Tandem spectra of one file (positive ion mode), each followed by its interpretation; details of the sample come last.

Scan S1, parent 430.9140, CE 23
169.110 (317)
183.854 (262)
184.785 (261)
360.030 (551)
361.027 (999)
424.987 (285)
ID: Probably not a sample metabolite as such: salt cluster ion, C6H4O10F3Na6+. This scan alone may not settle the call. (p = 0.81). Retention time: 22.2 min.

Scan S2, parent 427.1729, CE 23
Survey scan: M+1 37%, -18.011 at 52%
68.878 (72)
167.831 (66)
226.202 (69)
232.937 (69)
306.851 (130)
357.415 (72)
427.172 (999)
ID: Ion formula probably C22H28NaO7+. This ion alone may not settle the call. Retention time: 22.4 min.

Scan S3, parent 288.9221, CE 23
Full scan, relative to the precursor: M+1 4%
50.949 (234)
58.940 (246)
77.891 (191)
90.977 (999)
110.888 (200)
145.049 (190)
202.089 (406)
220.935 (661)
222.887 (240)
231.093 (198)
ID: Reads as inorganic or metal-containing ion. (p = 0.65). Retention time: 22.3 min.

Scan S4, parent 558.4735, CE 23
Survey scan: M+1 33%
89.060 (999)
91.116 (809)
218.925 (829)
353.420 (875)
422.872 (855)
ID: Ion formula probably C32H64NO6+. This scan alone may not settle the call. Much of the strong signal is not assigned to this ion. Retention time: 22.4 min.

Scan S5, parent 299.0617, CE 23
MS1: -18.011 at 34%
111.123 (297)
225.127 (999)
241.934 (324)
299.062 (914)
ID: Ion formula probably C20H12OP+. May be an in-source fragment. Retention time: 22.2 min.

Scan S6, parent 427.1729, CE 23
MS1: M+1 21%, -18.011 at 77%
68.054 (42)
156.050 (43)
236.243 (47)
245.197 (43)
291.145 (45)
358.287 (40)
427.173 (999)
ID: Ion formula probably C22H28NaO7+. This ion alone may not settle the call. Retention time: 22.2 min.

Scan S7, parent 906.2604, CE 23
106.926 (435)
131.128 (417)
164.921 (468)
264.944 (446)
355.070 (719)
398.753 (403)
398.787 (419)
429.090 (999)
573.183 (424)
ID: Reads as siloxane background ion. This scan alone may not settle the call. (p = 0.93). Retention time: 22.4 min.

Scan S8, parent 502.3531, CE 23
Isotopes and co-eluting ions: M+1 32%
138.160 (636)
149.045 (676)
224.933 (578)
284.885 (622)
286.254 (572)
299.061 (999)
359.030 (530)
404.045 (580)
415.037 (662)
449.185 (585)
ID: Reads as siloxane background ion. This scan alone may not settle the call. (p = 0.93). Retention time: 22.3 min.

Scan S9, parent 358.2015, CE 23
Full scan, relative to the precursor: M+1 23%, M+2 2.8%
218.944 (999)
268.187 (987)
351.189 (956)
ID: Ion formula probably C21H28NO4+. This scan alone may not settle the call. Retention time: 22.5 min.

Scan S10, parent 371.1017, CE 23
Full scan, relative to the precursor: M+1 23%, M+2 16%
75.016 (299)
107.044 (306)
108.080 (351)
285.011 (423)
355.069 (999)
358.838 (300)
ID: Reads as siloxane background ion. This scan alone may not settle the call. (p = 0.93). Retention time: 22.4 min.

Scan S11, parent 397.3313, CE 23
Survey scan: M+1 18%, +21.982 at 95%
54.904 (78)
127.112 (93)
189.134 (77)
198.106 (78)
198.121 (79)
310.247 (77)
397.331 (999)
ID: Ion formula probably C24H45O4+. Retention time: 22.4 min.

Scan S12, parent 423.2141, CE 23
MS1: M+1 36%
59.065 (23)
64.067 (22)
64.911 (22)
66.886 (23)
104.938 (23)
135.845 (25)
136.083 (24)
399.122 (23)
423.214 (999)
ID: Ion formula probably C24H32NaO5+. This ion alone may not settle the call. Retention time: 22.3 min.

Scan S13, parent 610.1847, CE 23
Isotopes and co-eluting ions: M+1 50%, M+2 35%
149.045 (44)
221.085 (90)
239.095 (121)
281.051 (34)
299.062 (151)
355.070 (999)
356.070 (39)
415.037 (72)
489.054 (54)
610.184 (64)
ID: Reads as siloxane background ion. (p = 0.95). Retention time: 22.2 min.

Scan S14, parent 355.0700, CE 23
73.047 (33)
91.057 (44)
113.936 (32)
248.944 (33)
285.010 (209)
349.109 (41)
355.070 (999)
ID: Reads as siloxane background ion. (p = 0.95). Retention time: 22.2 min.

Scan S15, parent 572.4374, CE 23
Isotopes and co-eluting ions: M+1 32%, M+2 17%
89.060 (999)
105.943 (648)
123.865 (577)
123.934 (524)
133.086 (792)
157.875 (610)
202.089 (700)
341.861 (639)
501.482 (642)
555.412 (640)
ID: Ion formula probably C28H62NO10+. This scan alone may not settle the call. Much of the strong signal is not assigned to this ion. Retention time: 22.3 min.

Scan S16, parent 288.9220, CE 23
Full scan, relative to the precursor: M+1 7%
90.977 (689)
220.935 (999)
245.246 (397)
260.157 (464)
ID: Reads as inorganic or metal-containing ion. This scan alone may not settle the call. (p = 0.78). Retention time: 22.5 min.

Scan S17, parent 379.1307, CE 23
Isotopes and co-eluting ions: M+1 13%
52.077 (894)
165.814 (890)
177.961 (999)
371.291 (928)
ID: Ion formula probably C21H24KO4+. This ion alone may not settle the call. Much of the strong signal is not assigned to this ion. Retention time: 22.2 min.

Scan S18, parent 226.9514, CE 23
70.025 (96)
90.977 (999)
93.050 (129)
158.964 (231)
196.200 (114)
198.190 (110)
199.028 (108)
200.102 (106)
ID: Probably not a sample metabolite as such: salt cluster ion, C3HO4F3Na3+. This scan alone may not settle the call. (p = 0.95). Retention time: 22.2 min.

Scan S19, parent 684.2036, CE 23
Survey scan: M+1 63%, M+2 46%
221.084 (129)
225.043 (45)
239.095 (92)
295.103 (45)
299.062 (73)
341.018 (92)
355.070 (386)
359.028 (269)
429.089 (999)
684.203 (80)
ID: Reads as siloxane background ion. (p = 0.95). Retention time: 22.4 min.

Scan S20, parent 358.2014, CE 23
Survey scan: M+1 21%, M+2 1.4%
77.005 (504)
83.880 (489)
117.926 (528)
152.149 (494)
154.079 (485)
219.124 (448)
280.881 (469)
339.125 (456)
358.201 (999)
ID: Composition C21H28NO4+; not identified further. This scan alone may not settle the call. Retention time: 22.3 min.

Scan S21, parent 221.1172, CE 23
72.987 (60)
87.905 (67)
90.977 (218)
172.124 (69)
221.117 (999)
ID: Ion formula probably C13H17O3+. May be an in-source fragment. Retention time: 22.4 min.

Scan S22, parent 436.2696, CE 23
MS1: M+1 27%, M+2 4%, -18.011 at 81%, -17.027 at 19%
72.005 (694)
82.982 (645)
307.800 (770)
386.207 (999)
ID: Ion formula probably C24H38NO6+. Much of the strong signal is not assigned to this ion. Retention time: 22.3 min.

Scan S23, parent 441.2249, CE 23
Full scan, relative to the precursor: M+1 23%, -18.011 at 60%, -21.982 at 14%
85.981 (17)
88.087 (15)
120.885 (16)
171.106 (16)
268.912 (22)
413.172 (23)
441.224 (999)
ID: Ion formula probably C24H34NaO6+. This scan alone may not settle the call. Retention time: 22.4 min.

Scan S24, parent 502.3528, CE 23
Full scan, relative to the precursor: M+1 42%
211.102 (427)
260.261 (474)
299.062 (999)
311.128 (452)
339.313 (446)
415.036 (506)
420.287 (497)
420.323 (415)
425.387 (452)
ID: Reads as siloxane background ion. This scan alone may not settle the call. (p = 0.93). Retention time: 22.5 min.

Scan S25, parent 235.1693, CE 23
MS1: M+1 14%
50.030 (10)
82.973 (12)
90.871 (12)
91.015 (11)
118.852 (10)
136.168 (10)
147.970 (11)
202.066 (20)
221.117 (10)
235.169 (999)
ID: Ion formula probably C15H23O2+. This scan alone may not settle the call. Retention time: 22.2 min.

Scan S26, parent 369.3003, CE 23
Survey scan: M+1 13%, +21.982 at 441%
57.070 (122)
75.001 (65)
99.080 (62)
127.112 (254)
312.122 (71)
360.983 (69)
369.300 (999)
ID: Ion formula probably C22H41O4+. (p = 0.51). Retention time: 22.3 min.
Possible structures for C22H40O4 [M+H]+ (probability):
[2-(2-methylheptanoyloxy)cyclohexyl] 2-methylheptanoate, CCCCCC(C)C(=O)OC1CCCCC1OC(=O)C(C)CCCCC (0.19)
[2-(2-ethylhexanoyloxy)cyclohexyl] 2-ethylhexanoate, CCCCC(CC)C(=O)OC1CCCCC1OC(=O)C(CC)CCCC (0.05)
not listed (0.76)
Annotated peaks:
m/z 369.300 C22H41O4+ (precursor)
m/z 127.112 C8H15O+
m/z 99.080 C6H11O+
m/z 57.070 C4H9+

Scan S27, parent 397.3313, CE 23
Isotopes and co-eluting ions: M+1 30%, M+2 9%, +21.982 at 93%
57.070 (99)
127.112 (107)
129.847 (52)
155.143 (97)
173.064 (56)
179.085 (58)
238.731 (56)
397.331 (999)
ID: Ion formula probably C24H45O4+. (p = 0.74). Retention time: 22.2 min.
Annotated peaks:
m/z 397.331 C24H45O4+ (precursor)
m/z 155.143 C10H19O+
m/z 127.112 C8H15O+
m/z 57.070 C4H9+

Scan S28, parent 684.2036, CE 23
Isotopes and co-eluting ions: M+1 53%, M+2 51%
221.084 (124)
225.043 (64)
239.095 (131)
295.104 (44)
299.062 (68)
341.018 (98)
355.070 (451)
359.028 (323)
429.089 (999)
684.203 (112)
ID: Reads as siloxane background ion. (p = 0.95). Retention time: 22.2 min.

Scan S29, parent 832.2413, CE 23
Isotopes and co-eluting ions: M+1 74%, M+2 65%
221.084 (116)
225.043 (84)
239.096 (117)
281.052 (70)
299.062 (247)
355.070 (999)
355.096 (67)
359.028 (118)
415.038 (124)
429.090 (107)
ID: Reads as siloxane background ion. (p = 0.95). Retention time: 22.4 min.

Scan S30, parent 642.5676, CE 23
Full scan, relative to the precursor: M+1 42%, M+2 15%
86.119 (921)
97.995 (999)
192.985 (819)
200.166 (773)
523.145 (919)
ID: Ion formula probably C38H76NO6+. This scan alone may not settle the call. Much of the strong signal is not assigned to this ion. Retention time: 22.2 min.

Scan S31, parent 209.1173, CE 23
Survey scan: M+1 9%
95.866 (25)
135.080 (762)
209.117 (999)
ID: Composition C12H17O3+; not identified further. This scan alone may not settle the call. (p = 0.97). Retention time: 22.5 min.
Annotated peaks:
m/z 209.117 C12H17O3+ (precursor)
m/z 135.080 C9H11O+

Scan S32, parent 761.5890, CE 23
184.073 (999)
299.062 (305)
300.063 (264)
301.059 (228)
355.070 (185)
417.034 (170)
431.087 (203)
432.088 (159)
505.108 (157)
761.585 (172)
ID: Composition C42H83NO8P+; not identified further. The selected precursor is its M+1 isotope peak. The spectrum may be mixed. Retention time: 22.4 min.

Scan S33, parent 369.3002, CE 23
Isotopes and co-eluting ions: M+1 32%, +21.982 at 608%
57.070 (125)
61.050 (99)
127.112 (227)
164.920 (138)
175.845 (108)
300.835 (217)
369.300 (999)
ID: Ion formula probably C22H41O4+. This scan alone may not settle the call. Retention time: 22.5 min.

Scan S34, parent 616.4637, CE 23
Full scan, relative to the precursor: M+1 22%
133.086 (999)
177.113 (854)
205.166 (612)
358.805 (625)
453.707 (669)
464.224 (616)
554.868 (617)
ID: Composition C30H66NO11+; not identified further. This scan alone may not settle the call. Much of the strong signal is not assigned to this ion. Retention time: 22.2 min.

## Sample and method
Source: Homo sapiens
MS platform: Thermo Orbitrap Exploris 240
Study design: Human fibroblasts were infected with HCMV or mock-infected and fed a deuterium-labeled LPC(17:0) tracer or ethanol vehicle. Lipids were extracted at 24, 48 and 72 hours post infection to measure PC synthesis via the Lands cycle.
Time: 48 hours post infection
Strain: HFF-hTERT fibroblasts
Treatment: mock infection
Material: cultured fibroblast cells
This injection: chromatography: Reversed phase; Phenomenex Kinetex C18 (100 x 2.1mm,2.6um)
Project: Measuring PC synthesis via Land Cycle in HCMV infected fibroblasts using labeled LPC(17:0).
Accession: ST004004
